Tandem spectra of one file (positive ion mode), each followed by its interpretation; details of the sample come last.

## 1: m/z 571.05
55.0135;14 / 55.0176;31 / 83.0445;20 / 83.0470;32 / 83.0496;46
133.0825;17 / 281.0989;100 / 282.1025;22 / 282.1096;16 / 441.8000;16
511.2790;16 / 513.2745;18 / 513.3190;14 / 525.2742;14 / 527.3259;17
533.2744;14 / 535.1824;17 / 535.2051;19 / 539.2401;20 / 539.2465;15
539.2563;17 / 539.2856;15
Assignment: Fragments with one fitting formula: 83.0496 C5H7O+, 55.0176 C3H3O+. No confident formula. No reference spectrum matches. Retention time: 1725 s.

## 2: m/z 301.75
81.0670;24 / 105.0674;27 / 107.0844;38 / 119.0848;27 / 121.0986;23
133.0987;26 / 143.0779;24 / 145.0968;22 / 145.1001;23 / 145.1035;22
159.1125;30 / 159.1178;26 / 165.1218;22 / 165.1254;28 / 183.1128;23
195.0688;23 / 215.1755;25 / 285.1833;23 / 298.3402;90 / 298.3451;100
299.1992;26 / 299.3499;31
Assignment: No confident formula. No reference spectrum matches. Retention time: 1729 s.

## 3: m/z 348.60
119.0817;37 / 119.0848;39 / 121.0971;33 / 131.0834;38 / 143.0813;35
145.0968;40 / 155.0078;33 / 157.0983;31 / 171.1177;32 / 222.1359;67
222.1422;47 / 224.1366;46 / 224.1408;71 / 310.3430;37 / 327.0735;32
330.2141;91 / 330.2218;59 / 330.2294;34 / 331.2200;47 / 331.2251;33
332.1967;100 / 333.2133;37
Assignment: Fragments with one fitting formula: 121.0971 C4H13N2O2+, 119.0817 C4H11N2O2+. No confident formula. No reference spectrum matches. Retention time: 1728 s.

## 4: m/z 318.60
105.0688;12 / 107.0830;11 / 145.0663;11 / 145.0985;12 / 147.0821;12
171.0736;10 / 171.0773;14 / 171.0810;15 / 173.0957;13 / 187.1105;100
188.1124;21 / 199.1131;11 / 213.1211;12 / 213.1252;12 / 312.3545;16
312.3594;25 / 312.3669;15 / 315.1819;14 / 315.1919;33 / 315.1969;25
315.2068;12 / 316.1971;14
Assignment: No confident formula. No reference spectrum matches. Retention time: 1727 s.

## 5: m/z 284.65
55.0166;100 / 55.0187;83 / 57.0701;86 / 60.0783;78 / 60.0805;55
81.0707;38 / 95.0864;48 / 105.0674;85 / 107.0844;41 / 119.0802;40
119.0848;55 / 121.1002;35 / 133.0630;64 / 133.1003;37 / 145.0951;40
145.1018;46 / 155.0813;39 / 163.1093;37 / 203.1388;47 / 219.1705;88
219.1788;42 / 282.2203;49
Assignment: Fragments with one fitting formula: 60.0805 C3H10N+, 57.0701 C4H9+. No confident formula. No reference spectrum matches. Retention time: 1726 s.

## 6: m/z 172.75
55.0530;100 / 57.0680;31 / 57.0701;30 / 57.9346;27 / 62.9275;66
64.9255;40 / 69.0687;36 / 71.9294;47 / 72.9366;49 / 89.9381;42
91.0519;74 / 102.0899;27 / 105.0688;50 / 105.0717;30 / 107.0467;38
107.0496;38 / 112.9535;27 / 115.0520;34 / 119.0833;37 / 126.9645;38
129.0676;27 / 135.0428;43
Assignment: No confident formula. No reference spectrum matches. Retention time: 1726 s.

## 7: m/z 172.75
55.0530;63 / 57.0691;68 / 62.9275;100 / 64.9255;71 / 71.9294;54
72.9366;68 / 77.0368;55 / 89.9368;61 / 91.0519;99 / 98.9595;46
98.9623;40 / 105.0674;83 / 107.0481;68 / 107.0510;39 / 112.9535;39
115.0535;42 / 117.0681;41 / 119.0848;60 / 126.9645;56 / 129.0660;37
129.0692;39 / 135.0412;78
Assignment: No confident formula. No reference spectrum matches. Retention time: 1724 s.

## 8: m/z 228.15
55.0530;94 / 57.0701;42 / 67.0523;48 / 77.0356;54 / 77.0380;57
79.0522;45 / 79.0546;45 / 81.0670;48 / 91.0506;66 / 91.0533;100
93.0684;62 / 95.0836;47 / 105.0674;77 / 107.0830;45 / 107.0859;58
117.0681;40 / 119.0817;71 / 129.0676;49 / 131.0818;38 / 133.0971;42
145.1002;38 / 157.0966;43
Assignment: Fragments with one fitting formula: 107.0859 C8H11+, 79.0546 C6H7+, 57.0701 C4H9+. No confident formula. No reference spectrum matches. Retention time: 1724 s.

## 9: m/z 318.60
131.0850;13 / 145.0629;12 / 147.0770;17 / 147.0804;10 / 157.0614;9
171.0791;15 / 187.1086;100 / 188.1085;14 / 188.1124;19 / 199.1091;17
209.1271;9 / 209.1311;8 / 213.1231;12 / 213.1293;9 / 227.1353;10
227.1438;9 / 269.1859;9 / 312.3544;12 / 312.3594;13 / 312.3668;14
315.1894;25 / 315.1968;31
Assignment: No confident formula. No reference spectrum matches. Retention time: 1728 s.

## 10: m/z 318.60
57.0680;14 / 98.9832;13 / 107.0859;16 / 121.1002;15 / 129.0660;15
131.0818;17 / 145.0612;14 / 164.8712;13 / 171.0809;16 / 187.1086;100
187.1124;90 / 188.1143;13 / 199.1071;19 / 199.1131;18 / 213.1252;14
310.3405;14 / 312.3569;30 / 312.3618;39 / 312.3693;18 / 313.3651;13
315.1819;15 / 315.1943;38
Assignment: Fragments with one fitting formula: 107.0859 C8H11+. No confident formula. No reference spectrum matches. Retention time: 1726 s.

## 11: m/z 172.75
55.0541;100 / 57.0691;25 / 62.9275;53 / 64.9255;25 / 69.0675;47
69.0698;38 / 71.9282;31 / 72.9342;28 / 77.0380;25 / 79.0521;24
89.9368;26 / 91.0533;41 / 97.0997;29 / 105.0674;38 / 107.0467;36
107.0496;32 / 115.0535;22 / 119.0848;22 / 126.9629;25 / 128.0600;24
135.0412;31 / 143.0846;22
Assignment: No confident formula. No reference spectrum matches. Retention time: 1728 s.

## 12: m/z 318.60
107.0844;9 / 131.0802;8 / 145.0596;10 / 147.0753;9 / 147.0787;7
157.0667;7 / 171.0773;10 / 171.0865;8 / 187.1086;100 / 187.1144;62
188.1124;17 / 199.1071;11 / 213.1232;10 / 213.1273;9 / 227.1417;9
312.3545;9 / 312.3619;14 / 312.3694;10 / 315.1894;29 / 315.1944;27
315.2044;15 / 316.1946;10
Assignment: No confident formula. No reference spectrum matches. Retention time: 1727 s.

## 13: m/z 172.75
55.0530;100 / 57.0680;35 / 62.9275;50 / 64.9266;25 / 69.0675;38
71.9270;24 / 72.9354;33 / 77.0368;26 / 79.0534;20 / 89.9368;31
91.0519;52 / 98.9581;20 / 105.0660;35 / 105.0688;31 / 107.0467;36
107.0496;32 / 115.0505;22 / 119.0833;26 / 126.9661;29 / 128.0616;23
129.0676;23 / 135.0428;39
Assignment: No confident formula. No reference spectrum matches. Retention time: 1727 s.

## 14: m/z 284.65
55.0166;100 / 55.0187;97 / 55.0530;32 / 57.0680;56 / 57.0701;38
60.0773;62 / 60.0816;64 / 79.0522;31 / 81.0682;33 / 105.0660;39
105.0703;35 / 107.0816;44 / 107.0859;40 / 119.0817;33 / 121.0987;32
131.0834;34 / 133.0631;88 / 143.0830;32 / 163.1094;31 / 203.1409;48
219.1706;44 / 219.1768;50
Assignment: Fragments with one fitting formula: 57.0701 C4H9+. No confident formula. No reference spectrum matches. Retention time: 1724 s.

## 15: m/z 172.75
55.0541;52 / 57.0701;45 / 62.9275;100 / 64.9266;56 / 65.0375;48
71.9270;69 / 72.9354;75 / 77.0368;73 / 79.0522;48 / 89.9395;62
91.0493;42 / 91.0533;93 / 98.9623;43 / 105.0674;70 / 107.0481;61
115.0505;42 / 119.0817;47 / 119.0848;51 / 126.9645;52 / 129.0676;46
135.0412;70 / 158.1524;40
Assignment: No confident formula. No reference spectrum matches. Retention time: 1724 s.

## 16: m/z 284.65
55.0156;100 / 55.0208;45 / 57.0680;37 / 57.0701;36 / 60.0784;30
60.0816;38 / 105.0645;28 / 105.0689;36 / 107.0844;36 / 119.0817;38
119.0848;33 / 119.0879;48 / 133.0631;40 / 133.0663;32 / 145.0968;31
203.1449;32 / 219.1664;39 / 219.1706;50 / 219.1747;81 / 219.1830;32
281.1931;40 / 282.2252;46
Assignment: Fragments with one fitting formula: 57.0701 C4H9+. No confident formula. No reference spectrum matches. Retention time: 1725 s.

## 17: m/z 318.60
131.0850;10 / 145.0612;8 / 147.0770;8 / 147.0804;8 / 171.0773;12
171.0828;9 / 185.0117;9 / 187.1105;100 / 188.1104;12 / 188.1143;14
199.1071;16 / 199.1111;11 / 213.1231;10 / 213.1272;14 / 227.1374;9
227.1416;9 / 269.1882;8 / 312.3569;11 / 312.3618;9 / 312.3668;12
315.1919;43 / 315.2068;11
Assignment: No confident formula. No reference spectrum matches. Retention time: 1729 s.

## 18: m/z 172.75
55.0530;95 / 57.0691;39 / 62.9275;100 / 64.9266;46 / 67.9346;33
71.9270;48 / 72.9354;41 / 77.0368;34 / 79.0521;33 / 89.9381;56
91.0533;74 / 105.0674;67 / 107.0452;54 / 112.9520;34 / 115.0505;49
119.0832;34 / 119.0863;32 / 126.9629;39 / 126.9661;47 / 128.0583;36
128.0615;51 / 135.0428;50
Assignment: No confident formula. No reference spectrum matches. Retention time: 1726 s.

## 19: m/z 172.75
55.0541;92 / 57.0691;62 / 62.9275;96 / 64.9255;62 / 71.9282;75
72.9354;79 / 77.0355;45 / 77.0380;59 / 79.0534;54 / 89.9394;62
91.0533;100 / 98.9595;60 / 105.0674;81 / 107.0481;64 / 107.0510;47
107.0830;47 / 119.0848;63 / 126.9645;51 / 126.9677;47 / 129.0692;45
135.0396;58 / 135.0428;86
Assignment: No confident formula. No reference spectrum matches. Retention time: 1725 s.

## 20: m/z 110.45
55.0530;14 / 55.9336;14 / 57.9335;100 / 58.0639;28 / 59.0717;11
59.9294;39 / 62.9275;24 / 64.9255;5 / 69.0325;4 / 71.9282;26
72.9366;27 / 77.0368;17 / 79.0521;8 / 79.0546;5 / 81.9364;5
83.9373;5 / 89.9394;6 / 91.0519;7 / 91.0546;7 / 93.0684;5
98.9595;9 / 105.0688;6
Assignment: No confident formula. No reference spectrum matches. Retention time: 1728 s.

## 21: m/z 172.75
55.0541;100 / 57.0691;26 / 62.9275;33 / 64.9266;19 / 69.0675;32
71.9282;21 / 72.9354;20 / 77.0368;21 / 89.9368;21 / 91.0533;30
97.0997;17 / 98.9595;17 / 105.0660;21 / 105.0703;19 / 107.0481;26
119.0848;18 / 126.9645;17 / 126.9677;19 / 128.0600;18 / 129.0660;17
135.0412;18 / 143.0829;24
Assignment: No confident formula. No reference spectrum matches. Retention time: 1729 s.

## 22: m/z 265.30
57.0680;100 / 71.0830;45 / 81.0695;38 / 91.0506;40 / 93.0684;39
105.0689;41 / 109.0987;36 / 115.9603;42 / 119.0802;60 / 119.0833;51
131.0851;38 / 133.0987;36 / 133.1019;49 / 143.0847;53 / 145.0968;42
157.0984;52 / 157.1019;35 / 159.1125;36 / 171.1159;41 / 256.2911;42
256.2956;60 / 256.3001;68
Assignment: No confident formula. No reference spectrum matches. Retention time: 1724 s.

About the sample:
Study organism: Water
Preparation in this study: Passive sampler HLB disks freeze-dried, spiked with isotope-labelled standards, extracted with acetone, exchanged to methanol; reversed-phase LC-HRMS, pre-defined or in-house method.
Method: in-house method, reversed-phase LC-HRMS
Material: drinking water passive sampler extract
Keywords: Network
MassIVE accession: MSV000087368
